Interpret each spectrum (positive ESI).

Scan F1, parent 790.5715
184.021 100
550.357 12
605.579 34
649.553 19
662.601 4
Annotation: Tentative composition C46H81NO7P+. Some main peaks are unassigned, so the spectrum may be mixed. Retention 1136 s.

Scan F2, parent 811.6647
184.062 100
184.988 11 C6H4NO4P+•
752.642 10
753.637 3
793.787 10
794.763 14
Annotation: C47H92N2O6P+; most likely C47H91N2O6P as [M+H]+. No structure assigned. A better scan would help confirm this. Confidence 0.74. Retention 1313 s.

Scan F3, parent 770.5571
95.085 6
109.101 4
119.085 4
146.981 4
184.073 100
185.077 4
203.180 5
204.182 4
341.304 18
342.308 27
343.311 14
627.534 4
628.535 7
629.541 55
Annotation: Losses from the precursor: C2H8NO4P to 629.541. By mass alone: 95.085 C7H11+. Formula: undetermined. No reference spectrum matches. Retention 1249 s.

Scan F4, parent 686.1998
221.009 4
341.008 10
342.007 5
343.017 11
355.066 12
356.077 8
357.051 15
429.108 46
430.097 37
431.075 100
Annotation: Reads as siloxane background ion. A better scan would help confirm this. Confidence 0.93. Retention 1291 s.

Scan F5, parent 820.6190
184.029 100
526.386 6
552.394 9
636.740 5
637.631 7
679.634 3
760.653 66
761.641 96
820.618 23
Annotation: Tentative composition C48H87NO7P+. A better scan would help confirm this. Some main peaks are unassigned, so the spectrum may be mixed. Retention 1279 s.

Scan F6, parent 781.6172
146.982 15 C2H5NaO4P+
558.561 3
598.553 100 C38H73NNaO2+
599.557 18
722.546 36 C40H78NNaO6P+
723.550 7
Annotation: C43H87N2NaO6P+; most likely C43H87N2O6P as [M+Na]+. No structure assigned. Likely class: Sphingolipids. Confidence 0.90. Retention 1311 s.

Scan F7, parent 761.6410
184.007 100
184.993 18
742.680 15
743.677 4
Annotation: Tentative composition C43H88N2O6P+. What was isolated is the M+2 isotope of that ion. Retention 1315 s.

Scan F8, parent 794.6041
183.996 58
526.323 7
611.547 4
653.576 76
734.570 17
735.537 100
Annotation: Tentative composition C46H85NO7P+. A better scan would help confirm this. Retention 1283 s.

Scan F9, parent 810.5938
146.982 100 C2H5NaO4P+
184.073 58
467.253 6 C23H41NaO6P+
605.550 46 C39H73O4+
606.553 13
627.531 72 C39H72NaO4+
628.535 22
751.524 23 C41H77NaO8P+
752.529 7
810.598 10 C44H86NNaO8P+ (precursor)
Annotation: Tentative composition C44H86NNaO8P+. A better scan would help confirm this. Confidence 0.87. Retention 1308 s.

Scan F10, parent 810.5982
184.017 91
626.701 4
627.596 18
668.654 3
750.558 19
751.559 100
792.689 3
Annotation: Tentative composition C46H85NO8P+. A better scan would help confirm this. Retention 1236 s.

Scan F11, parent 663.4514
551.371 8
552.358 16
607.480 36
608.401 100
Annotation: Composition C42H64O4P+; not identified further. A better scan would help confirm this. Retention 1251 s.

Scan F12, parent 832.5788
146.982 40 C2H5NaO4P+
341.305 7 C21H41O3+
489.237 5 C25H39NaO6P+
627.534 16
649.516 100
773.507 16 C43H75NaO8P+
832.581 5 C46H84NNaO8P+ (precursor)
Annotation: Tentatively the lipid PC 38:4 (C46H84NO8P, [M+Na]+). Confidence 0.50. Retention 1232 s.

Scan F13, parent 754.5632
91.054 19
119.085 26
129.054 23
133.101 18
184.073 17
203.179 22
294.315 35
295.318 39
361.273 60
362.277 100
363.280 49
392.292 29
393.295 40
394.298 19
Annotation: By mass alone: 133.101 C10H13+, 129.054 C6H9O3+, 119.085 C9H11+, 91.054 C7H7+. Often a marker: 91.054 (benzyl or tropylium); isomers are possible. Formula: undetermined. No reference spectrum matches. Retention 1298 s.

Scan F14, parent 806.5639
146.982 58 C2H5NaO4P+
184.073 9
465.237 4
601.519 31 C39H69O4+
623.501 100
624.503 5
747.492 48 C41H73NaO8P+
806.566 25 C44H82NNaO8P+ (precursor)
Annotation: Tentative composition C44H82NNaO8P+. Likely class: Glycerophospholipids. Confidence 0.74. Retention 1134 s.

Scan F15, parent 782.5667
184.036 100 C8H8O5+•
598.569 7
599.573 7
721.805 5
722.619 33
723.571 38
Annotation: Tentative composition C44H81NO8P+. Likely class: Glycerophospholipids. Confidence 0.86. Retention 1140 s.

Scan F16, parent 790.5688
146.982 14 C2H5NaO4P+
585.524 15 C39H69O3+
607.506 35
731.498 100 C41H73NaO7P+
732.502 4
790.571 19 C44H82NNaO7P+ (precursor)
Annotation: C44H82NNaO7P+; most likely C44H82NO7P as [M+Na]+. No structure assigned. Likely class: Glycerophospholipids. Confidence 0.75. Retention 1183 s.

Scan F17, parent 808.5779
146.982 58 C2H5NaO4P+
184.073 7
465.235 3
603.533 30
625.516 100
749.508 67 C41H75NaO8P+
808.582 43 C44H84NNaO8P+ (precursor)
Annotation: Tentative composition C44H84NNaO8P+. Likely class: Glycerophospholipids. Confidence 0.64. Retention 1244 s.

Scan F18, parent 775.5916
146.982 100
184.073 5 C5H15NO4P+
474.297 6 C24H45NO6P+
570.547 57
592.528 92 C37H70NO4+
716.521 33 C39H75NO8P+
775.595 14 C42H84N2O8P+ (precursor)
Annotation: Tentative composition C42H84N2O8P+. A better scan would help confirm this. Confidence 0.57. Retention 1148 s.

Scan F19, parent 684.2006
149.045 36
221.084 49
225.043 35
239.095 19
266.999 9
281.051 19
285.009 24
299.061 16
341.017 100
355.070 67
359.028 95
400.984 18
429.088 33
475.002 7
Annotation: By mass alone: 149.045 C5H9O5+. Formula: undetermined. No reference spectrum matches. Retention 1290 s.

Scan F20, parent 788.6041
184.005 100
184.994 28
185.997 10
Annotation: Tentative composition C44H85NO8P+. What was isolated is the M+2 isotope of that ion. Retention 1221 s.

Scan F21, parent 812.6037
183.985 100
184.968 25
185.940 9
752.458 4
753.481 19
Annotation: Tentative composition C46H85NO8P+. What was isolated is the M+2 isotope of that ion. Retention 1180 s.

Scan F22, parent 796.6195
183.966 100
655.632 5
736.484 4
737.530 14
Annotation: Tentative composition C46H87NO7P+. A better scan would help confirm this. Some main peaks are unassigned, so the spectrum may be mixed. Retention 1299 s.

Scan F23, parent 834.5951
146.982 43 C2H5NaO4P+
491.252 3
629.549 24
651.530 100
775.523 59 C43H77NaO8P+
834.596 34 C46H86NNaO8P+ (precursor)
Annotation: Tentative composition C46H86NNaO8P+. Likely class: Glycerophospholipids. Confidence 0.59. Retention 1264 s.

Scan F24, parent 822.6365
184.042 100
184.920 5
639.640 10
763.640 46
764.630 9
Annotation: Tentative composition C48H89NO7P+. A better scan would help confirm this. Retention 1286 s.

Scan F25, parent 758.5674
183.977 100
611.524 8
612.538 6
633.555 47
634.533 30 C39H73NO3P+
698.516 13
699.499 5
Annotation: Tentative composition C42H81NO8P+. Confidence 0.66. Retention 1189 s.

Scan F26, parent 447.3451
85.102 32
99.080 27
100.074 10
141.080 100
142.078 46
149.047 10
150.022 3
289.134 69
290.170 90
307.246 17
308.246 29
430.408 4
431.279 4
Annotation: Tentative composition C28H47O4+. Some main peaks are unassigned, so the spectrum may be mixed. Retention 1331 s.

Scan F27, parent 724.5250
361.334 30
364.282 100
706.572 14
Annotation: Tentative composition C41H75NO7P+. A better scan would help confirm this. Retention 1200 s.

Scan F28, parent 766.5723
184.049 100
526.368 12
625.580 10 C42H75NO2+•
Annotation: Tentative composition C44H81NO7P+. A better scan would help confirm this. Confidence 0.71. Retention 1168 s.

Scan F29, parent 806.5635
146.982 44 C2H5NaO4P+
601.518 24 C39H69O4+
623.501 100
747.492 55 C41H73NaO8P+
806.566 32 C44H82NNaO8P+ (precursor)
Annotation: Probably PC 36:3, C44H82NO8P, as [M+Na]+. Confidence 0.83. Retention 1155 s.

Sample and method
Organism: Homo sapiens
MS platform: LTQ Velos ETD
Material: blood plasma
Method: LC-MS/MS lipidomics positive mode
Clinical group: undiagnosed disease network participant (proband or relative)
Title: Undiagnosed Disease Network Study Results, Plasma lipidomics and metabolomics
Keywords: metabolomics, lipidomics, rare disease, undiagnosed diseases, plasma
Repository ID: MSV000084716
